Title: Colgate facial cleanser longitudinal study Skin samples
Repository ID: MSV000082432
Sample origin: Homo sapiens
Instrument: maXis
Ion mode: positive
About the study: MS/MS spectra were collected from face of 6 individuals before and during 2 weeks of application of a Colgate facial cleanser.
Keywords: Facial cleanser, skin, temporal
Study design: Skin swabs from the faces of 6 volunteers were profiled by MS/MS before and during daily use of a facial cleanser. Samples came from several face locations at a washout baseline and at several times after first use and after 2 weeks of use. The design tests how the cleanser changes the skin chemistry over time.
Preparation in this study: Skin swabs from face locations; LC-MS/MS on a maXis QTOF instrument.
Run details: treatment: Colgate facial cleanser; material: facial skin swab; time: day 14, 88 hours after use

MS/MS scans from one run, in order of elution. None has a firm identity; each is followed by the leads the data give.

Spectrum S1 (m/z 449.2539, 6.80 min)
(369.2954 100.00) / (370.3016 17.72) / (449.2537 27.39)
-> [M+Na]+ of C20H42O7S; probably 2-[2-(2-tetradecoxyethoxy)ethoxy]ethyl hydrogen sulfate, CCCCCCCCCCCCCCOCCOCCOCCOS(=O)(=O)O or a near isomer. Class: Organic sulfuric acids and derivatives.
Structure candidates for C20H42O7S [M+Na]+, most likely first: 2-[2-(2-tetradecoxyethoxy)ethoxy]ethyl hydrogen sulfate, CCCCCCCCCCCCCCOCCOCCOCCOS(=O)(=O)O 78% | something else 22%
Assigned peaks: 369.2954: C20H42NaO4+

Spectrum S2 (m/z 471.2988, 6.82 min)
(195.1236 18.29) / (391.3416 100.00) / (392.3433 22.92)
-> [M+H]+ of C22H46O8S; probably CCCCCCCCCCCCCCOCCOCCOCCOCCOS(=O)(=O)O or a near isomer. Class: Organic sulfuric acids and derivatives.
Structure candidates for C22H46O8S [M+H]+, most likely first: CCCCCCCCCCCCCCOCCOCCOCCOCCOS(=O)(=O)O 72% | something else 28%
Assigned peaks: 391.3416: C22H47O5+ | 195.1236: C8H19O5+

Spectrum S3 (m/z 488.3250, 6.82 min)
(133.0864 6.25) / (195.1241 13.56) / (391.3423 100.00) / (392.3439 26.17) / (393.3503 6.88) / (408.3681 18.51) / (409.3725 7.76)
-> [M+NH4]+ of C22H46O8S; a weak lead is CCCCCCCCCCCCCCOCCOCCOCCOCCOS(=O)(=O)O or something close to it.
Structure candidates for C22H46O8S [M+NH4]+, most likely first: CCCCCCCCCCCCCCOCCOCCOCCOCCOS(=O)(=O)O 63% | something else 37%
Assigned peaks: 391.3423: C22H47O5+ | 133.0864: C6H13O3+

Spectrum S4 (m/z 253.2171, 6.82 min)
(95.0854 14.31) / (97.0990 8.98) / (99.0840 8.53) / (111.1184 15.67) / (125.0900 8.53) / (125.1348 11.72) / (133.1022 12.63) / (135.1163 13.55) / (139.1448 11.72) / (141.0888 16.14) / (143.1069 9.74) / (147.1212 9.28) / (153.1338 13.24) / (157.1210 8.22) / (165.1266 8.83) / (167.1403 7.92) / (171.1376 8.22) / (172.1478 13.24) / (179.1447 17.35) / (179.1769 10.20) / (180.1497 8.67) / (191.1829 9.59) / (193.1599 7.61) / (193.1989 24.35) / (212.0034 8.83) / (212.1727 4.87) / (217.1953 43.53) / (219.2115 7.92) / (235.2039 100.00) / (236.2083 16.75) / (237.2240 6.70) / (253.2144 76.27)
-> Likely formula C16H28O2 ([M+H]+, ion C16H29O2+). A better scan would help confirm this.
Assigned peaks: 253.2144: precursor | 235.2039: C16H27O+ | 217.1953: C16H25+ | 193.1599: C13H21O+ | 171.1376: C10H19O2+ | 165.1266: C11H17O+ | 157.1210: C9H17O2+ | 143.1069: C8H15O2+ | 135.1163: C10H15+ | 133.1022: C10H13+ | 95.0854: C7H11+

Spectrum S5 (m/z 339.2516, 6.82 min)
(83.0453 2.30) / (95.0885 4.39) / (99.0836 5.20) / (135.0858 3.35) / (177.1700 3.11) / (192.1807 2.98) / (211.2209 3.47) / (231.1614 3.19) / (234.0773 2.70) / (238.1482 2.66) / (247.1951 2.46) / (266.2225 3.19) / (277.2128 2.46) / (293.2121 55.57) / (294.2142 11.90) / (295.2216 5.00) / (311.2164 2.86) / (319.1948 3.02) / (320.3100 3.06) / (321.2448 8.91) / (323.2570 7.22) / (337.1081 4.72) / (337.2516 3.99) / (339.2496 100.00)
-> Likely formula C20H34O4 ([M+H]+, ion C20H35O4+).
Assigned peaks: 339.2496: precursor | 293.2121: C18H29O3+

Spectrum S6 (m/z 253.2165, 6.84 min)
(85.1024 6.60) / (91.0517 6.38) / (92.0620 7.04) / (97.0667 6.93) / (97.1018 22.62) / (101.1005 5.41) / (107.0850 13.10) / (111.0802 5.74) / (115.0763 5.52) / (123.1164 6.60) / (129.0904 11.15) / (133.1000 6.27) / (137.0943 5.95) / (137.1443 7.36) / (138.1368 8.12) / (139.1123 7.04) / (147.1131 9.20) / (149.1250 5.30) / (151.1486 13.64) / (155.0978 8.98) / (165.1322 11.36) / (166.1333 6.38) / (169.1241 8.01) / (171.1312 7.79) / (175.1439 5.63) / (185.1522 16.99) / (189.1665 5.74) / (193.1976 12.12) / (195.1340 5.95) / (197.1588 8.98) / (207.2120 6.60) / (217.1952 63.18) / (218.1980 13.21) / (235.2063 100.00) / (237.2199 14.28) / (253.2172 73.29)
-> Likely formula C16H28O2 ([M+H]+, ion C16H29O2+).
Assigned peaks: 253.2172: precursor | 235.2063: C16H27O+ | 217.1952: C16H25+ | 207.2120: C15H27+ | 185.1522: C11H21O2+ | 151.1486: C11H19+ | 139.1123: C9H15O+ | 133.1000: C10H13+ | 129.0904: C7H13O2+ | 123.1164: C9H15+ | 115.0763: C6H11O2+ | 111.0802: C7H11O+ | 107.0850: C8H11+ | 97.1018: C7H13+ | 85.1024: C6H13+

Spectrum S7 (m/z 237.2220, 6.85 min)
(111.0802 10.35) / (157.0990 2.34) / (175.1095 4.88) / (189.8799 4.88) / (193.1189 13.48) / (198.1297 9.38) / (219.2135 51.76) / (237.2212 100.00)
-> Composition C16H29O+; not identified further. A better scan would help confirm this.

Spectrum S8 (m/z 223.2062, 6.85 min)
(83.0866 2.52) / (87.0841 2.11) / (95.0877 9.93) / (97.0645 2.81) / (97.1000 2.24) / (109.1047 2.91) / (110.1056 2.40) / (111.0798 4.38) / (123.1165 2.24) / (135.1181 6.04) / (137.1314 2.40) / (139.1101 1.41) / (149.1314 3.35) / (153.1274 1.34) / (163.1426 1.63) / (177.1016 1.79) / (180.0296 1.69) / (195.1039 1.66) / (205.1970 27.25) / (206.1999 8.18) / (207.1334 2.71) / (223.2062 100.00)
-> Composition C15H27O+; not identified further. A better scan would help confirm this.

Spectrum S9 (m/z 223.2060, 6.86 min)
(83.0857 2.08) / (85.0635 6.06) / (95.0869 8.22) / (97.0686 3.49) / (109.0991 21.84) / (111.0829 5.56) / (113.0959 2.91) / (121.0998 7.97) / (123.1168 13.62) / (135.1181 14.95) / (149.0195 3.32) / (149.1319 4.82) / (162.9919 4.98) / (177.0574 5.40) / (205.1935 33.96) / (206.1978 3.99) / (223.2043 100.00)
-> Composition C15H27O+; not identified further. A better scan would help confirm this.

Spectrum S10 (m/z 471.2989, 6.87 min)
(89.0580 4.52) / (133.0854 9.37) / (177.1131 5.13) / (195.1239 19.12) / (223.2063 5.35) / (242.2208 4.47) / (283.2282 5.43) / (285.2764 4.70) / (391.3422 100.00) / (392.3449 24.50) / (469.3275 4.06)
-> [M+H]+ of C22H46O8S; a weak lead is CCCCCCCCCCCCCCOCCOCCOCCOCCOS(=O)(=O)O or something close to it. Class: Organic sulfuric acids and derivatives.
Structure candidates for C22H46O8S [M+H]+, most likely first: CCCCCCCCCCCCCCOCCOCCOCCOCCOS(=O)(=O)O 69% | something else 31%
Assigned peaks: 391.3422: C22H47O5+ | 285.2764: C18H37O2+ | 223.2063: C15H27O+ | 195.1239: C8H19O5+ | 177.1131: C8H17O4+ | 133.0854: C6H13O3+

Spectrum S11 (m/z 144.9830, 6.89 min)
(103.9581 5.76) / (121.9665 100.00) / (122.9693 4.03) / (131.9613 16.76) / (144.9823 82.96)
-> Likely chromium adduct ion: CrC2H7NO3+.

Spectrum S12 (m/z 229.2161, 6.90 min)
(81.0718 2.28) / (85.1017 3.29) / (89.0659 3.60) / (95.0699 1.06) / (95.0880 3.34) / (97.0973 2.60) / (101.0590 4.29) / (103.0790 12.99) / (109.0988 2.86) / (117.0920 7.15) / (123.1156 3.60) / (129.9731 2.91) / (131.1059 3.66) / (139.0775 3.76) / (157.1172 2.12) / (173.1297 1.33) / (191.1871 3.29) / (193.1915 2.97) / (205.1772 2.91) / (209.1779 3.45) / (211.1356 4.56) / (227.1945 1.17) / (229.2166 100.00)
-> Likely formula C14H28O2 ([M+H]+, ion C14H29O2+).

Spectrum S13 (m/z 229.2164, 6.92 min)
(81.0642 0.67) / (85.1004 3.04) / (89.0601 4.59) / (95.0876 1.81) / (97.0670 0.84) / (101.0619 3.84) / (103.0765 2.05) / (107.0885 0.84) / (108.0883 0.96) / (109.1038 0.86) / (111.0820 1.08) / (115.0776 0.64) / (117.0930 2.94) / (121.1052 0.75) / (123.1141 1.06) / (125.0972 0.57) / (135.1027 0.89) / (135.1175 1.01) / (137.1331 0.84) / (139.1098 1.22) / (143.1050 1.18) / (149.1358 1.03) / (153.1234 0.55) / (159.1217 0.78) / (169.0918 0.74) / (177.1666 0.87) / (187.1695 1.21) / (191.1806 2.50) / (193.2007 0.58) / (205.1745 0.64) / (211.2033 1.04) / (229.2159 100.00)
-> Likely formula C14H28O2 ([M+H]+, ion C14H29O2+).

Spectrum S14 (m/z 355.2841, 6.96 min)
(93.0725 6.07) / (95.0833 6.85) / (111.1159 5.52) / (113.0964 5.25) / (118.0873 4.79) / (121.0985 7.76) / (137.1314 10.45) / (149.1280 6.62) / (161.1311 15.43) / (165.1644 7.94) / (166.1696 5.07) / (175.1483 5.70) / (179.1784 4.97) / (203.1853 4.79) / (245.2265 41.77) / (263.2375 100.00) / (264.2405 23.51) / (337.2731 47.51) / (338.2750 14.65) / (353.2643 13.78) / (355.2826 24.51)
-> Likely formula C21H38O4 ([M+H]+, ion C21H39O4+).
Assigned peaks: 355.2826: precursor | 337.2731: C21H37O3+ | 263.2375: C18H31O+ | 245.2265: C18H29+ | 179.1784: C13H23+ | 175.1483: C13H19+ | 165.1644: C12H21+ | 161.1311: C12H17+ | 137.1314: C10H17+ | 113.0964: C7H13O+ | 111.1159: C8H15+

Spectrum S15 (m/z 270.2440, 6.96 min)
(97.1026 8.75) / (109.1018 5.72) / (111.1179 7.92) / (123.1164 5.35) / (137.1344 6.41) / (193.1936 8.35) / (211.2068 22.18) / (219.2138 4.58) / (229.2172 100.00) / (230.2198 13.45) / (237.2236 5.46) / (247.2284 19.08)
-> Tentative composition C16H32NO2+.
Assigned peaks: 229.2172: C14H29O2+ | 211.2068: C14H27O+ | 193.1936: C14H25+ | 123.1164: C9H15+ | 111.1179: C8H15+ | 109.1018: C8H13+

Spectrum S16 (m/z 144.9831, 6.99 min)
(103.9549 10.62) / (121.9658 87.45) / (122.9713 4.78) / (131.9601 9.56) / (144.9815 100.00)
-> Tentative composition C5H2N2NaS+. A better scan would help confirm this.
